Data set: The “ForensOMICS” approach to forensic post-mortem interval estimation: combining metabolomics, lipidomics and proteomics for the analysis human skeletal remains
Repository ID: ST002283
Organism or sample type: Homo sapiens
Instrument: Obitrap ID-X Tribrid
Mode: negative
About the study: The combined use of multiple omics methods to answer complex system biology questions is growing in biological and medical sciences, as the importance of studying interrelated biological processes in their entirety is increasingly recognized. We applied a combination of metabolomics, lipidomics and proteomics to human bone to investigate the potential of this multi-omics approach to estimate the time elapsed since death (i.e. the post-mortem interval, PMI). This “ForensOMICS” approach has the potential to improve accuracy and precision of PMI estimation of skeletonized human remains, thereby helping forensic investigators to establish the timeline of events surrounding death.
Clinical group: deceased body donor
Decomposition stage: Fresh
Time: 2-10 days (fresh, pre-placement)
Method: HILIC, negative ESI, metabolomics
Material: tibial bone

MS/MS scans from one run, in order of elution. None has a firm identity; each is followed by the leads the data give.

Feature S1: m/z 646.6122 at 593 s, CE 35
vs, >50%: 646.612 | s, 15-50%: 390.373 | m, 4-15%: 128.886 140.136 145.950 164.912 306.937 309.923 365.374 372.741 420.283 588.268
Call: Tentatively the lipid Cer 42:2;O2 (C42H81NO3, [M-H]-).

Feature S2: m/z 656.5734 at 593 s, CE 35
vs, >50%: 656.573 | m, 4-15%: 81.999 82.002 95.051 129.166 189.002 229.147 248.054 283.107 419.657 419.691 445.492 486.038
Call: Best ion formula, uncertain: C40H79ClNO3-. Another ion of the same compound would help confirm this.

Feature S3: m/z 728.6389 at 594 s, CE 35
vs, >50%: 682.638 [C42H84NO5-] | m, 4-15%: 141.821 242.803 255.232 [C16H31O2-] 337.349 [C23H45O-] 383.354 425.006 438.395 [C27H52NO3-] 476.329 641.640 [C41H85O4-] | w, <4%: 148.876 267.219 344.228 375.010
Call: Likely formula C42H85NO5 ([M+HCOO]-, ion C43H86NO7-).

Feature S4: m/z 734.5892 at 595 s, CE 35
vs, >50%: 112.985 [C2H2NaO4-] | s, 15-50%: 628.521 [C38H71NNaO4-] 688.578 [C41H79NNaO5-] | w, <4%: 230.071 236.812 263.896 323.678 348.930 419.846
Call: Best ion formula, uncertain: C42H81NNaO7-. Another ion of the same compound would help confirm this.

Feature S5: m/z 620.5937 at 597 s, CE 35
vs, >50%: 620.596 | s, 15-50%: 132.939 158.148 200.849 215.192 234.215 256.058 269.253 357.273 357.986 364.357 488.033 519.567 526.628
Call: Composition C40H78NO3-; not identified further. This scan alone may not settle the call. Some main peaks are unassigned, so the spectrum may be mixed.

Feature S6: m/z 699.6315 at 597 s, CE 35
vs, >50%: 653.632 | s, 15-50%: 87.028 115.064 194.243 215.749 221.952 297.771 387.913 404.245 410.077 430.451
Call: Best ion formula, uncertain: C42H84NO6-. What was isolated is the M+1 isotope of that ion.

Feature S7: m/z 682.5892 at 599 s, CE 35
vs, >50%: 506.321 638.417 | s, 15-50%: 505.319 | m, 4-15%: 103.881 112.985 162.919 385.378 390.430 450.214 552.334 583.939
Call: Best ion formula, uncertain: C42H81ClNO3-. Another ion of the same compound would help confirm this. Some main peaks are unassigned, so the spectrum may be mixed.

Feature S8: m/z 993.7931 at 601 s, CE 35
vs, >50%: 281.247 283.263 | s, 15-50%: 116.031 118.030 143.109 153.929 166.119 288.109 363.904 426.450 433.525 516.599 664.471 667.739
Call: Best ion formula, uncertain: C66H105O6-. This scan alone may not settle the call.

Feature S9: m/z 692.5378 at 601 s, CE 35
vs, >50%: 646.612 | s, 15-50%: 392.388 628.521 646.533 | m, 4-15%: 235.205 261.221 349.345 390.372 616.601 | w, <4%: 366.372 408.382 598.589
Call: Reads as inorganic or metal-containing ion. This scan alone may not settle the call. The spectrum may be mixed.

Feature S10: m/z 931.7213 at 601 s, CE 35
vs, >50%: 255.231 [C16H31O2-] 281.247 [C18H33O2-] 293.211 [C18H29O3-] 795.559 | s, 15-50%: 136.824 145.040 160.188 204.169 228.972 253.216 [C16H29O2-] 279.231 [C18H31O2-] 685.658 [C50H85-] 777.551 [C45H77O10-] 892.861
Call: Best ion formula, uncertain: C56H99O10-.

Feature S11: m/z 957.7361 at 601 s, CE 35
vs, >50%: 279.232 [C18H31O2-] 281.247 [C18H33O2-] 293.210 [C18H29O3-] 911.644 | s, 15-50%: 281.263 283.174 590.013 | m, 4-15%: 102.971 152.075 206.777
Call: Best ion formula, uncertain: C65H97O5-. Another ion of the same compound would help confirm this.

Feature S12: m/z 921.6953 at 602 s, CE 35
vs, >50%: 743.608 [C54H79O-] | s, 15-50%: 742.608 875.702 | m, 4-15%: 214.110 422.830 741.605 [C47H81O6-] | w, <4%: 207.788 280.746 574.670
Call: Best ion formula, uncertain: C61H93O6-.

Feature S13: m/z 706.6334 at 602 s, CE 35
vs, >50%: 660.633 [C43H82NO3-] | s, 15-50%: 390.375 [C26H48NO-] | m, 4-15%: 612.610 [C42H78NO-] | w, <4%: 251.238 347.332 364.358 406.369 630.622
Call: Tentatively the lipid Cer 43:2;O2 (C43H83NO3, [M+HCOO]-).

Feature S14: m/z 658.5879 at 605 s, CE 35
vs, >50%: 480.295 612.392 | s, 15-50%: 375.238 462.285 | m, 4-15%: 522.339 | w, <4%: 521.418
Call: Best ion formula, uncertain: C40H81ClNO3-. Another ion of the same compound would help confirm this. Some main peaks are unassigned, so the spectrum may be mixed. The spectrum may be mixed.

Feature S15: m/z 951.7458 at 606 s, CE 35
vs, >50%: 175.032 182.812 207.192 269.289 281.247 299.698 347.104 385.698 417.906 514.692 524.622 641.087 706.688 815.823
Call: Best ion formula, uncertain: C63H99O6-. This scan alone may not settle the call. Some main peaks are unassigned, so the spectrum may be mixed.

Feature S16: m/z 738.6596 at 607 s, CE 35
vs, >50%: 692.654 [C44H86NO4-] | m, 4-15%: 255.829 329.033 337.387 420.421 [C28H54NO-] 563.922 640.084 698.343 | w, <4%: 151.862
Call: Best ion formula, uncertain: C45H88NO6-. Class: Sphingolipids.

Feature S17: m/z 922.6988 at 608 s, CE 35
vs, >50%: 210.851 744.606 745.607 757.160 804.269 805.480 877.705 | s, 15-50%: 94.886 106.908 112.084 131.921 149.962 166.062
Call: Best ion formula, uncertain: C61H93O6-. What was isolated is the M+1 isotope of that ion.

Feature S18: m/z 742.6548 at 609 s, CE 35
vs, >50%: 696.648 [C43H86NO5-] | m, 4-15%: 114.927 115.980 120.889 127.039 [C6H7O3-] 133.995 153.050 178.813 278.040 351.362 [C24H47O-] 455.527 575.319 | w, <4%: 90.039 106.962
Call: Best ion formula, uncertain: C44H88NO7-.

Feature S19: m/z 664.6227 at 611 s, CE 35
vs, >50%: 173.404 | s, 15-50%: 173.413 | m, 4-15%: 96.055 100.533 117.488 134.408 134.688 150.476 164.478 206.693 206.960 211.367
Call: Composition C42H82NO4-; not identified further. Another ion of the same compound would help confirm this. Some main peaks are unassigned, so the spectrum may be mixed.

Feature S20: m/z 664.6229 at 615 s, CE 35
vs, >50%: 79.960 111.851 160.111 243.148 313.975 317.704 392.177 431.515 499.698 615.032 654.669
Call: Reads as inorganic or metal-containing ion.

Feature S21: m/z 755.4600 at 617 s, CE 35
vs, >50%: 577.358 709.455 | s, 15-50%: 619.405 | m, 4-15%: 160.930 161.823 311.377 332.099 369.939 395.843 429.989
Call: Neutral losses: CH2O2 to 709.455. Candidate ion formulas, none certain: C37H73O11P2-, score 0.39; C46H63N2O7-, score 0.10.

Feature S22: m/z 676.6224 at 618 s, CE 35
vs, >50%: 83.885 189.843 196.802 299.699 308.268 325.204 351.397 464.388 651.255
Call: Best ion formula, uncertain: C43H82NO4-. Another ion of the same compound would help confirm this. Some main peaks are unassigned, so the spectrum may be mixed.

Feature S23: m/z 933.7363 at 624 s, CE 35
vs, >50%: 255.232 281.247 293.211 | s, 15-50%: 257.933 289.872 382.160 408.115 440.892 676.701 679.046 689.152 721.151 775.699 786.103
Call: Best ion formula, uncertain: C56H101O10-. This scan alone may not settle the call.

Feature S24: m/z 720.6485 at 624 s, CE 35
vs, >50%: 674.648 [C44H84NO3-] | s, 15-50%: 418.407 [C28H52NO-] | m, 4-15%: 375.364 [C26H47O-] 390.376 [C26H48NO-] 626.626 [C43H80NO-] 628.526 642.619 [C43H80NO2-] 644.638 [C43H82NO2-] 674.570 | w, <4%: 156.867 331.770 473.814 628.472 672.906
Call: Tentatively the lipid Cer 44:2;O2 (C44H85NO3, [M+HCOO]-).

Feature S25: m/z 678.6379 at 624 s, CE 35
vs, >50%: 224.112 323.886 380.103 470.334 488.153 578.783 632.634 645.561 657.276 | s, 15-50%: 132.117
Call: Best ion formula, uncertain: C43H84NO4-. Some main peaks are unassigned, so the spectrum may be mixed.

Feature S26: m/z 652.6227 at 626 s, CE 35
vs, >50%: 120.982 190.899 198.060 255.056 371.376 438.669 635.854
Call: Best ion formula, uncertain: C41H82NO4-. Another ion of the same compound would help confirm this. Some main peaks are unassigned, so the spectrum may be mixed.

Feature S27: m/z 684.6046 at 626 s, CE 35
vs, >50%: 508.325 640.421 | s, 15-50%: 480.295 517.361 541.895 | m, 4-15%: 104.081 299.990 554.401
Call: Best ion formula, uncertain: C42H83ClNO3-. Another ion of the same compound would help confirm this. Some main peaks are unassigned, so the spectrum may be mixed.

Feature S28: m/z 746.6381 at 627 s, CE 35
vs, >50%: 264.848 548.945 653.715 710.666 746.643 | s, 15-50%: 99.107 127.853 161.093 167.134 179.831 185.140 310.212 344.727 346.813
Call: Composition C44H89ClNO5-; not identified further. This scan alone may not settle the call. Some main peaks are unassigned, so the spectrum may be mixed.

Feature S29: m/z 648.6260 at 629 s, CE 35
vs, >50%: 392.388 [C26H50NO-] 648.628 [C42H82NO3- precursor] | s, 15-50%: 349.347 [C24H45O-] | m, 4-15%: 151.859 178.874 213.809 298.714 319.879 341.206 366.372 [C24H48NO-] 452.861 494.549 560.993 618.615 [C41H80NO2-]
Call: Probably Cer 42:1;O2, C42H83NO3, as [M-H]-.
